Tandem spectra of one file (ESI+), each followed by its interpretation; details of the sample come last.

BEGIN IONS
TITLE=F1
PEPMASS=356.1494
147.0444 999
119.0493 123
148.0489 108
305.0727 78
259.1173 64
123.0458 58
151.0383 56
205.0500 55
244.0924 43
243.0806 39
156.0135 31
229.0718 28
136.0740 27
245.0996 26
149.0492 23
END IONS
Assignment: Best ion formula, uncertain: C18H23NNaO5+. Another ion of the same compound would help confirm this. (p = 0.62). RT = 292 s.
Assigned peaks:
  119.0493 = C8H7O+
  147.0444 = C9H7O2+
  151.0383 = C6H8NaO3+
  205.0500 = C11H9O4+

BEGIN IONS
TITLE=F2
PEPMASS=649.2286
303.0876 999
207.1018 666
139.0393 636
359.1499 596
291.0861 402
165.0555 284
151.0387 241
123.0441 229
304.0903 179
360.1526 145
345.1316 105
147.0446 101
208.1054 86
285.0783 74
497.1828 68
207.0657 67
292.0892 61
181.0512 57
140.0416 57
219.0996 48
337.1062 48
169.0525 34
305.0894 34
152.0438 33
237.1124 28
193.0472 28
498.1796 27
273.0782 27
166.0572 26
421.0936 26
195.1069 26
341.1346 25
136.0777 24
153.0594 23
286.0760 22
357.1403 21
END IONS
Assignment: Formula candidates: C27H41N2O14S+, score 0.15. RT = 295 s

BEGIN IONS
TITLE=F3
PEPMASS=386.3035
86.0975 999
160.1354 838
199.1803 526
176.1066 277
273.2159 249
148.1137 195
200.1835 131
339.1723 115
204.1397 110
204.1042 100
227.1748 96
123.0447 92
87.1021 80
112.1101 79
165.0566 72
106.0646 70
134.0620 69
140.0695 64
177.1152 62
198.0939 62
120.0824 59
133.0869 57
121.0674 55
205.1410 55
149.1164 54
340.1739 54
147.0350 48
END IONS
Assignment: Low-mass fragments fit 148.1137 C10H14N+, 133.0869 C6H13O3+, 86.0975 C5H12N+. RT = 295 s

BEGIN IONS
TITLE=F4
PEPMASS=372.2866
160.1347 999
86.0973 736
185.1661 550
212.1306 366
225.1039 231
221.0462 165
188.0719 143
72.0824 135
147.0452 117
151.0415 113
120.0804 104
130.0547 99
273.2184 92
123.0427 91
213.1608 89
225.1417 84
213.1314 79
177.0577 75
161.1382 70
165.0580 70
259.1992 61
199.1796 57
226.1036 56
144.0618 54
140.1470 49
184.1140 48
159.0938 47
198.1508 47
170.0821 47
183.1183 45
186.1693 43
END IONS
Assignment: C19H38N3O4+; most likely C19H37N3O4 as [M+H]+. No structure assigned. Likely class: Polypeptides. (p = 0.89). RT = 283 s.
Assigned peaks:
  86.0973 = C5H12N+
  147.0452 = C9H7O2+
  160.1347 = C8H18NO2+
  170.0821 = C8H12NO3+
  183.1183 = C14H15+
  184.1140 = C13H14N+
  185.1661 = C10H21N2O+
  188.0719 = C11H10NO2+
  198.1508 = C11H20NO2+
  213.1608 = C11H21N2O2+
  273.2184 = C14H29N2O3+ (C5H9NO lost)

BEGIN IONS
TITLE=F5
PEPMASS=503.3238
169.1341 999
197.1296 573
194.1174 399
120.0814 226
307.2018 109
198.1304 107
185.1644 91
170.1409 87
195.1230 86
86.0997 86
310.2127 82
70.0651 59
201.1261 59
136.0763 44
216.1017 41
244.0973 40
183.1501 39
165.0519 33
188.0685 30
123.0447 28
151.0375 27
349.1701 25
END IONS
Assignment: Low-mass fragments fit 70.0651 C4H8N+. RT = 298 s

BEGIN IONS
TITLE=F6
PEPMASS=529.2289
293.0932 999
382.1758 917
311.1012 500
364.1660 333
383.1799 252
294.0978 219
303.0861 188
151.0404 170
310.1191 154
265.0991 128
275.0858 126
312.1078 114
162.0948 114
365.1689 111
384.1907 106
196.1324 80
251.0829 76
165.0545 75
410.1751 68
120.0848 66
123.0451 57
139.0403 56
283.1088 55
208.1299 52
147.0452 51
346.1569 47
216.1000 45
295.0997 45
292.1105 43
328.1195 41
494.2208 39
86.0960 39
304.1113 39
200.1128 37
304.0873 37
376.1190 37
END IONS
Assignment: Low-mass fragments fit 139.0403 C7H7O3+, 123.0451 C7H7O2+. RT = 293 s

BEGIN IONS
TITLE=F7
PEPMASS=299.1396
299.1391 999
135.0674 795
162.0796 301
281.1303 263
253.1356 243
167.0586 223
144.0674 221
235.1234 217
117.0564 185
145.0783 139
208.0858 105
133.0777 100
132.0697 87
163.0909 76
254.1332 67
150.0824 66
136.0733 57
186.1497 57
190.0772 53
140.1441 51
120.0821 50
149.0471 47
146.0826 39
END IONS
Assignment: The ion is C17H19N2O3+. (p = 0.99). RT = 291 s.
Assigned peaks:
  132.0697 = C8H8N2+•
  133.0777 = C8H9N2+
  162.0796 = C9H10N2O+•
  167.0586 = C8H9NO3+•
  208.0858 = C10H12N2O3+•
  235.1234 = C16H15N2+ (CH2O2 + H2O lost)
  253.1356 = C16H17N2O+ (CH2O2 lost)
  281.1303 = C17H17N2O2+ (H2O lost)
  299.1391 = C17H19N2O3+ (precursor)

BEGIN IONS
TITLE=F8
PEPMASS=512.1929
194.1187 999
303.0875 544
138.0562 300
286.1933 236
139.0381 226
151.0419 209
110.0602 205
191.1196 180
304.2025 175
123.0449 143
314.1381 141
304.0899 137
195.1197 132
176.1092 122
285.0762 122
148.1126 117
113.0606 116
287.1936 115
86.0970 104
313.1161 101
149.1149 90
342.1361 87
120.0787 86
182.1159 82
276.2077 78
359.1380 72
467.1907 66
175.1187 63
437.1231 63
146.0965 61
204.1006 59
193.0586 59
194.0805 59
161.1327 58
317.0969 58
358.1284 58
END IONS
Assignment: Low-mass fragments fit 161.1327 C12H17+, 148.1126 C10H14N+, 146.0965 C10H12N+, 138.0562 C7H8NO2+, 123.0449 C7H7O2+, 113.0606 C6H9O2+, 86.0970 C5H12N+. RT = 297 s

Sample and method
Source given for the study: food metagenome
Mass spectrometer: maXis
Material: beverage
Extract: ethanol-water
Method: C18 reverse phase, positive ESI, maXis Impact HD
Study: GFOP - Food - Plate1-26;28
Keywords: Food, Global FoodOmics, GFOP, Beverage
MassIVE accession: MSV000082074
